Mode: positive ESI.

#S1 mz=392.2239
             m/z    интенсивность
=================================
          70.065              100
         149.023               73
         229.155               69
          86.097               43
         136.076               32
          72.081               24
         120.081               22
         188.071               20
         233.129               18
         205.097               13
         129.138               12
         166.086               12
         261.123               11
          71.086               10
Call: By mass alone: 129.138 C7H17N2+, 120.081 C8H10N+, 86.097 C5H12N+, 72.081 C4H10N+, 71.086 C5H11+, 70.065 C4H8N+. Observed at 2.2 min.

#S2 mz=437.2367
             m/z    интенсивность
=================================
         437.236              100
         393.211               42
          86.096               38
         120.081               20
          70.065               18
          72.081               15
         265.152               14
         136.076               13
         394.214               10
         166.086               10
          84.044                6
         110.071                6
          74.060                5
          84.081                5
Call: By mass alone: 120.081 C8H10N+, 86.096 C5H12N+, 84.081 C5H10N+, 84.044 C4H6NO+, 74.060 C3H8NO+, 72.081 C4H10N+, 70.065 C4H8N+. Observed at 2.2 min.

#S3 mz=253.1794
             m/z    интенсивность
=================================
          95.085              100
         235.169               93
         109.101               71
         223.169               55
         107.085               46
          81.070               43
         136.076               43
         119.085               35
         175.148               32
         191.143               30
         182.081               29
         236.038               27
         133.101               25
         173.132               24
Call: Mass differences fit H2O to 235.169, CH2O to 223.169. By mass alone: 133.101 C10H13+, 119.085 C9H11+, 109.101 C8H13+, 107.085 C8H11+, 95.085 C7H11+, 81.070 C6H9+. Observed at 2.2 min.

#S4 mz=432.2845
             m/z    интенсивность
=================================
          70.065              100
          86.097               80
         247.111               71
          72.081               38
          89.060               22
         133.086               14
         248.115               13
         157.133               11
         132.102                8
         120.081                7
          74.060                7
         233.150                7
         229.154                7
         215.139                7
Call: By mass alone: 120.081 C8H10N+, 89.060 C4H9O2+, 86.097 C5H12N+, 74.060 C3H8NO+, 72.081 C4H10N+, 70.065 C4H8N+. Observed at 2.2 min.

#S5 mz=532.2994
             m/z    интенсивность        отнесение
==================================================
          86.097              100        C5H12N+
          70.065               31         C4H8N+
          72.081               30        C4H10N+
         173.128               28     C8H17N2O2+
         201.123               22     C9H17N2O3+
         201.087               19     C8H13N2O4+
         243.133               11    C11H19N2O4+
         110.071               11        C5H8N3+
         215.139               10    C10H19N2O3+
          74.060               10        C3H8NO+
         102.055               10       C4H8NO2+
         136.075                9       C8H10NO+
         233.150                9    C10H21N2O4+
          84.045                9        C4H6NO+
Call: Ion formula probably C23H42N5O9+. A better scan would help confirm this. Observed at 2.1 min.

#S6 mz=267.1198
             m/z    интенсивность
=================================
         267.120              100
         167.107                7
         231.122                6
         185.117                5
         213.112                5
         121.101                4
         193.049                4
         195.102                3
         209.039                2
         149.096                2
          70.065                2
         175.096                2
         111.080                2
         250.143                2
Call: By mass alone: 121.101 C9H13+, 70.065 C4H8N+. Observed at 2.2 min.

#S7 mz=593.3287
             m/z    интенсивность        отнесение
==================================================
         593.326              100 C26H46N6NaO8+ precursor
          86.097               75        C5H12N+
          70.065               74         C4H8N+
         120.081               47        C8H10N+
         480.242               35
          72.081               31        C4H10N+
         136.076               28       C8H10NO+
         436.216               24
         383.190               18
         110.071               15        C5H8N3+
         337.184               14
         215.140               13
          84.081               13        C5H10N+
         339.164               13
Call: Ion formula probably C26H46N6NaO8+. This ion alone may not settle the call. Observed at 2.2 min.

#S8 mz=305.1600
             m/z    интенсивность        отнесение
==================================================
          70.065              100         C4H8N+
         112.087               57 C5H10N3+ loss of C10H11NO3
         305.160               11 C15H21N4O3+ precursor
          86.096                5        C5H12N+
          71.069                4
         113.090                3
         177.055                3
Call: Ion formula probably C15H21N4O3+. Observed at 2.3 min.
Possible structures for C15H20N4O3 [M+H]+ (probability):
  COc1cc(C=CC(=O)NC2CCCN2C(=N)N)ccc1O (in silico) (13%)
  none of these (87%)

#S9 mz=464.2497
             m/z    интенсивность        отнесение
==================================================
          86.097              100        C5H12N+
          72.081               44        C4H10N+
          70.065               40         C4H8N+
         120.081               39        C8H10N+
         166.086               34      C9H12NO2+
         143.118               29      C7H15N2O+
         171.113               24     C8H15N2O2+
         136.076               15       C8H10NO+
         242.150               14    C11H20N3O3+
         223.107               14    C11H15N2O3+
         233.165               12     C14H21N2O+
         279.133               11 C14H19N2O4+ loss of C8H15N3O2
         131.118               10      C6H15N2O+
         294.144               10 C14H20N3O4+ loss of C8H14N2O2
Call: Ion formula probably C22H34N5O6+. This ion alone may not settle the call. Observed at 2.2 min.

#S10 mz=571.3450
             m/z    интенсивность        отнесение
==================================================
         229.155              100    C11H21N2O3+
          70.065               66         C4H8N+
         171.113               41     C8H15N2O2+
         143.118               34      C7H15N2O+
          72.081               15        C4H10N+
         343.197               15    C15H27N4O5+
         242.150               15    C11H20N3O3+
         173.092               14     C7H13N2O3+
         230.158               12
          86.096               11        C5H12N+
         145.097                7     C6H13N2O2+
         330.202                6    C15H28N3O5+
         177.055                5       C10H9O3+
         181.097                5     C9H13N2O2+
Call: Ion C26H47N6O8+, likely [M+H]+ of C26H46N6O8; structure open. Observed at 2.2 min.

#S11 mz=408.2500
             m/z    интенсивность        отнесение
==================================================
          86.097              100        C5H12N+
         199.180               32     C11H23N2O+
          72.081               15        C4H10N+
         227.175               13 C12H23N2O2+ loss of C9H11NO3
          70.065               10         C4H8N+
         308.157               10
         120.081                8        C8H10N+
         136.076                7       C8H10NO+
         182.081                6      C9H12NO3+
         110.071                5        C5H8N3+
         129.102                5      C6H13N2O+
         310.173                5
         211.105                4
         200.184                4
Call: Tentatively Leu-Ile-Tyr, CCC(C)C(NC(=O)C(N)CC(C)C)C(=O)NC(Cc1ccc(O)cc1)C(=O)O or a related isomer (C21H33N3O5, [M+H]+). Observed at 2.2 min.
Possible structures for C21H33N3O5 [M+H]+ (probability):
  Leu-Ile-Tyr, CCC(C)C(NC(=O)C(N)CC(C)C)C(=O)NC(Cc1ccc(O)cc1)C(=O)O (5%)
  Leu-Leu-Tyr, CC(C)CC(N)C(=O)NC(CC(C)C)C(=O)NC(Cc1ccc(O)cc1)C(=O)O (5%)
  Ile-Ile-Tyr, CCC(C)C(N)C(=O)NC(C(=O)NC(Cc1ccc(O)cc1)C(=O)O)C(C)CC (3%)
  Ile-Leu-Tyr, CCC(C)C(N)C(=O)NC(CC(C)C)C(=O)NC(Cc1ccc(O)cc1)C(=O)O (3%)
  none of these (84%)

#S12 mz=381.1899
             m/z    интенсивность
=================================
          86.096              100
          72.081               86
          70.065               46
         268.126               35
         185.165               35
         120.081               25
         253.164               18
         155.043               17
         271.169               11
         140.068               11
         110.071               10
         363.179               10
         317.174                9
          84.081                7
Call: By mass alone: 120.081 C8H10N+, 86.096 C5H12N+, 84.081 C5H10N+, 72.081 C4H10N+, 70.065 C4H8N+. Observed at 2.2 min.

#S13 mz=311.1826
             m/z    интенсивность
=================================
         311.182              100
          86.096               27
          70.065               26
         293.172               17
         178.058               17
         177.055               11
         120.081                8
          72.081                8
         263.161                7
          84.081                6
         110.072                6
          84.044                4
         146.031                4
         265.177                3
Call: Mass differences fit H2O to 293.172, CH2O2 to 265.177. By mass alone: 120.081 C8H10N+, 86.096 C5H12N+, 84.081 C5H10N+, 84.044 C4H6NO+, 72.081 C4H10N+, 70.065 C4H8N+. Observed at 2.2 min.

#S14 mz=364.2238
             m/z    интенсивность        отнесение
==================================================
         120.081              100        C8H10N+
          72.081               54        C4H10N+
         219.149               50 C13H19N2O+ loss of C6H11NO3
          70.065               29         C4H8N+
          86.096               24        C5H12N+
         247.144               16 C14H19N2O2+ loss of C5H11NO2
         265.154               14 C14H21N2O3+ loss of C5H9NO
         364.221               12 C19H30N3O4+ precursor
         121.084               10
         220.152                6
         251.136                6
          84.081                6        C5H10N+
         264.142                6
         204.066                6 C11H10NO3+ loss of C8H20N2O
Call: Tentatively Val-Phe-Val, CC(C)C(N)C(=O)NC(Cc1ccccc1)C(=O)NC(C(=O)O)C(C)C or a related isomer (C19H29N3O4, [M+H]+). Observed at 2.2 min.
Possible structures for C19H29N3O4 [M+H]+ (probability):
  Phe-Val-Val, CC(C)C(NC(=O)C(NC(=O)C(N)Cc1ccccc1)C(C)C)C(=O)O (30%)
  Val-Phe-Val, CC(C)C(N)C(=O)NC(Cc1ccccc1)C(=O)NC(C(=O)O)C(C)C (5%)
  none of these (65%)

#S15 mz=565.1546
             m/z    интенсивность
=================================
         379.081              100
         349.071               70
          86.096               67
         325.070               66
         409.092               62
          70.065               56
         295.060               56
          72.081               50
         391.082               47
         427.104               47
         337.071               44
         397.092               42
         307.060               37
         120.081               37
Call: By mass alone: 120.081 C8H10N+, 86.096 C5H12N+, 72.081 C4H10N+, 70.065 C4H8N+. Observed at 2.2 min.

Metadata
Source: Mus musculus
MS platform: Q Exactive
Preparation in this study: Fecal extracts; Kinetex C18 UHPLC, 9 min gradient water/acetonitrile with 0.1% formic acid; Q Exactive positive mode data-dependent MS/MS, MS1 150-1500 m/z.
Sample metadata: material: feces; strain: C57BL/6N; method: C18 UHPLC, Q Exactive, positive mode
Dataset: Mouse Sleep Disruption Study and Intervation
